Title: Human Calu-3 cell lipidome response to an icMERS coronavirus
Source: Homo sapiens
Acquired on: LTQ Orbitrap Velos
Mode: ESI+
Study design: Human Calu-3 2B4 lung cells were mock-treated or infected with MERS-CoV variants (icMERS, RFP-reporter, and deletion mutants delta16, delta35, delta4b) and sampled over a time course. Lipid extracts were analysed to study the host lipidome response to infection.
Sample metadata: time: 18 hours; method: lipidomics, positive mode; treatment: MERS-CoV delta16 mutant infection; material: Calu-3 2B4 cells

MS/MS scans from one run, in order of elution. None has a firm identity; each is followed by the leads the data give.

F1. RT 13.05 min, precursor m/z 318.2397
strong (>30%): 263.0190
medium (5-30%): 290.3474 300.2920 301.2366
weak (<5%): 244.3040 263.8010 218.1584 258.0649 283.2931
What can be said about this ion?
The ion is C18H33NNaO2+. Another ion of the same compound would help confirm this. Much of the strong signal is not assigned to this ion.

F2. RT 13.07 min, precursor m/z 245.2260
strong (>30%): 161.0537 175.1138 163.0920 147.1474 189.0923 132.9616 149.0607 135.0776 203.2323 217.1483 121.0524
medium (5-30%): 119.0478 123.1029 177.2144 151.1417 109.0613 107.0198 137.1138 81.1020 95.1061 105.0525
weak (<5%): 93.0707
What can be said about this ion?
The ion is C18H29+. A better scan would help confirm this. Much of the strong signal is not assigned to this ion.

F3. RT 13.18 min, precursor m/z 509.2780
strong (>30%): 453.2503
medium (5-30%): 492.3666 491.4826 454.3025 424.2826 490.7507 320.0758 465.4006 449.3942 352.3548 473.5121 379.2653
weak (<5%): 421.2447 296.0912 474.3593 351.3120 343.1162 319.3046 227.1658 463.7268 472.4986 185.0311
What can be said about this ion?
Ion formula probably C29H43NaO4P+. Another ion of the same compound would help confirm this.

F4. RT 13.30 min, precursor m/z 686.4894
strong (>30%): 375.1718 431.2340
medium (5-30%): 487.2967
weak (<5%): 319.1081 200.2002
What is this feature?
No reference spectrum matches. Tentative formulas, best first: C41H69NO5P+ (90% of fragment height).

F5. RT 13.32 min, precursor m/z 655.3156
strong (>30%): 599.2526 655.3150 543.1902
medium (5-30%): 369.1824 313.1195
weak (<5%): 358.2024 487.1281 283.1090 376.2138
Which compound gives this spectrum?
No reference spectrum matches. Tentative formulas, best first: C40H44N2NaO5+ (100% of fragment height). Mass differences fit C4H8 to 599.2526.

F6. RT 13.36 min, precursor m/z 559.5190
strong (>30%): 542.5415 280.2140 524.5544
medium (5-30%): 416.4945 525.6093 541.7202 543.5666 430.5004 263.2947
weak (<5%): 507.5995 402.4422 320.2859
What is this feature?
Ion formula probably C36H67N2O2+. A better scan would help confirm this. Much of the strong signal is not assigned to this ion.

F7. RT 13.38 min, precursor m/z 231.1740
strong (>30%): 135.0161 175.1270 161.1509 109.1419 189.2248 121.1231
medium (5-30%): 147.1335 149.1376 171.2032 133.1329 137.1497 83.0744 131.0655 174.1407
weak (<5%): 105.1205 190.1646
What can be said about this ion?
The ion is C16H23O+. A better scan would help confirm this. Much of the strong signal is not assigned to this ion.

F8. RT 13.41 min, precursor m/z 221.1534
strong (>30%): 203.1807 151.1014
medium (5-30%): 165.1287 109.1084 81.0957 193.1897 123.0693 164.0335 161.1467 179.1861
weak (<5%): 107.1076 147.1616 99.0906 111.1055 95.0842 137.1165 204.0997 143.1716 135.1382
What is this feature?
The ion is C14H21O2+. A better scan would help confirm this. Much of the strong signal is not assigned to this ion.

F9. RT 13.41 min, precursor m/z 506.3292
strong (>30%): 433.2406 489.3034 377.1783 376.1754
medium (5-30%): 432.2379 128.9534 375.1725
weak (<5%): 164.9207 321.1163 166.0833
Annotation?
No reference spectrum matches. Tentative formulas, best first: C23H49NNaO9+ (58% of fragment height). Top candidate: [M+Na]+ of C23H49NO9. If C23H49NNaO9+: fragments: 489.3034 C23H46NaO9+, 433.2406 C19H38NaO9+, 377.1783 C15H30NaO9+. Mass differences fit NH3 to 489.3034.

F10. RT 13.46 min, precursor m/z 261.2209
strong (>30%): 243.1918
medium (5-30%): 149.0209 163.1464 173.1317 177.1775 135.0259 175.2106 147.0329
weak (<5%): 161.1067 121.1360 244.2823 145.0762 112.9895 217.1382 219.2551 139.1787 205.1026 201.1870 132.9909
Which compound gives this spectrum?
The ion is C18H29O+. A better scan would help confirm this. Much of the strong signal is not assigned to this ion.

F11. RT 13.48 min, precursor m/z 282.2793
strong (>30%): 282.2798 [precursor] 247.2439
medium (5-30%): 265.2542 97.1008 [C7H13+] 114.0912 [C6H12NO+] 135.1169 [C10H15+] 149.1324 [C11H17+] 128.1070 [C7H14NO+] 95.0853 [C7H11+] 111.1168 [C8H15+] 109.1010 [C8H13+] 163.1482 142.1226 [C8H16NO+] 121.1012 [C9H13+] 100.0754 [C5H10NO+] 177.1641 125.0960 [C8H13O+] 139.1118 [C9H15O+] 123.1166 [C9H15+] 191.1799 111.0804 [C7H11O+] 264.2694 [C18H34N+]
What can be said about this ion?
The ion is C18H36NO+. Class: Fatty Acyls. (p = 0.99)

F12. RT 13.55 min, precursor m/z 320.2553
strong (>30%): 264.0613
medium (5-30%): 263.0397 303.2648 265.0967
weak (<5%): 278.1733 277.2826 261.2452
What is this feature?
The ion is C18H35NNaO2+. Another ion of the same compound would help confirm this. Much of the strong signal is not assigned to this ion.

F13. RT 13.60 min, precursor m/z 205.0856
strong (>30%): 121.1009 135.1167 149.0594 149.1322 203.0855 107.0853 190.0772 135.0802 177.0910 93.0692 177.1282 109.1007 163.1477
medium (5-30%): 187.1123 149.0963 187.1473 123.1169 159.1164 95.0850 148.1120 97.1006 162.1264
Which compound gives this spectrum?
Ion formula probably C12H13O3+.

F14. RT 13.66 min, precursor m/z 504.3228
strong (>30%): 375.1718 [C21H28O4P+] 431.2340 [C25H36O4P+]
medium (5-30%): 487.2967 [C29H44O4P+] 319.1089 [C17H20O4P+]
Annotation?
Ion formula probably C29H47NO4P+. (p = 0.59).
Possible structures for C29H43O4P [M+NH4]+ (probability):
- CC(C)(C)c1cc2c(c(C(C)(C)C)c1)OP(=O)(O)Oc1c(cc(C(C)(C)C)cc1C(C)(C)C)C2, p=0.47
- not listed, p=0.53

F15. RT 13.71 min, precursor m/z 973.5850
strong (>30%): 487.3077 [C26H49O4P2+] 375.1603 [C24H23O4+] 431.1836
medium (5-30%): 319.0769 263.0105 [C12H8O5P+] 486.3961
Identity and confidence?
Ion formula probably C58H87O8P2+. A better scan would help confirm this. (p = 0.79).
Possible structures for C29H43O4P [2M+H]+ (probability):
- CC(C)(C)c1cc2c(c(C(C)(C)C)c1)OP(=O)(O)Oc1c(cc(C(C)(C)C)cc1C(C)(C)C)C2, p=0.30
- not listed, p=0.70

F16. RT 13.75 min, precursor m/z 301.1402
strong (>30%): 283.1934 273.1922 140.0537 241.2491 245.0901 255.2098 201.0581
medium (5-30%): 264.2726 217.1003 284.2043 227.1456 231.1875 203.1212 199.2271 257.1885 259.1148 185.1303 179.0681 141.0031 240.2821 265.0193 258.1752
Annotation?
Ion formula probably C16H22NaO4+. A better scan would help confirm this. Much of the strong signal is not assigned to this ion.

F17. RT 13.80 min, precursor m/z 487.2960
strong (>30%): 375.1718 [C21H28O4P+]
medium (5-30%): 319.1091 [C17H20O4P+] 431.2342 [C25H36O4P+]
Best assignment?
Tentatively CC(C)(C)c1cc2c(c(C(C)(C)C)c1)OP(=O)(O)Oc1c(cc(C(C)(C)C)cc1C(C)(C)C)C2 (C29H43O4P, [M+H]+). Class: Organic phosphoric acids and derivatives. (p = 0.54).
Possible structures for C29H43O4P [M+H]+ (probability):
- CC(C)(C)c1cc2c(c(C(C)(C)C)c1)OP(=O)(O)Oc1c(cc(C(C)(C)C)cc1C(C)(C)C)C2, p=0.54
- CC(C)(C)c1ccc2c(C(C)(C)C)c1Cc1c(C(C)(C)C)ccc(c1C(C)(C)C)OP(=O)(O)O2, p=0.04
- COP1(=O)Oc2c(cc(C(C)(C)C)cc2C(C)(C)C)-c2cc(C(C)(C)C)cc(C(C)(C)C)c2O1, p=0.04
- CC(C)(C)c1cc2c(c(C(C)(C)C)c1)Cc1c(cc(C(C)(C)C)cc1C(C)(C)C)OP(=O)(O)O2, p=0.04
- not listed, p=0.34

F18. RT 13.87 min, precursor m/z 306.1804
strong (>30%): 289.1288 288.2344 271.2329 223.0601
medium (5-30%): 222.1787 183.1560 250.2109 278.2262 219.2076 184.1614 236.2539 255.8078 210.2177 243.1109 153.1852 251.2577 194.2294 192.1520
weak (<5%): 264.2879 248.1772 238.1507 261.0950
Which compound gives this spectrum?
Ion formula probably C16H24N3O3+. A better scan would help confirm this. Much of the strong signal is not assigned to this ion.

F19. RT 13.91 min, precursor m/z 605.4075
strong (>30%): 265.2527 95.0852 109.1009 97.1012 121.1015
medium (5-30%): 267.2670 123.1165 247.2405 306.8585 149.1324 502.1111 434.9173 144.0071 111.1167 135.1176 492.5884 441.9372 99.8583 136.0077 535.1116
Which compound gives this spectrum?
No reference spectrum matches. No confident formula. Low-mass fragments fit 149.1324 C11H17+, 123.1165 C9H15+, 121.1015 C9H13+, 111.1167 C8H15+, 109.1009 C8H13+, 97.1012 C7H13+, 95.0852 C7H11+.

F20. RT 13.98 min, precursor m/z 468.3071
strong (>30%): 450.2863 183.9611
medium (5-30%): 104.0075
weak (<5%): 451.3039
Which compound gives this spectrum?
The ion is C22H47NO7P+. A better scan would help confirm this. Much of the strong signal is not assigned to this ion.

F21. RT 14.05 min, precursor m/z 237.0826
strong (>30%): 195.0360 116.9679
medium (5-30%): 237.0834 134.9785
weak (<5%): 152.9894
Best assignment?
Probably not a sample metabolite as such: calcium adduct ion, CaC8H21O3S+. (p = 0.93)

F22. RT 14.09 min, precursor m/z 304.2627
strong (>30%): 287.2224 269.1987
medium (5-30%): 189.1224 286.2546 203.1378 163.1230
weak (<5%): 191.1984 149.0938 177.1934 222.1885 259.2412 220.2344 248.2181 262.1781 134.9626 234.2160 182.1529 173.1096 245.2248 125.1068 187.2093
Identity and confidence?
Ion formula probably C20H34NO+.
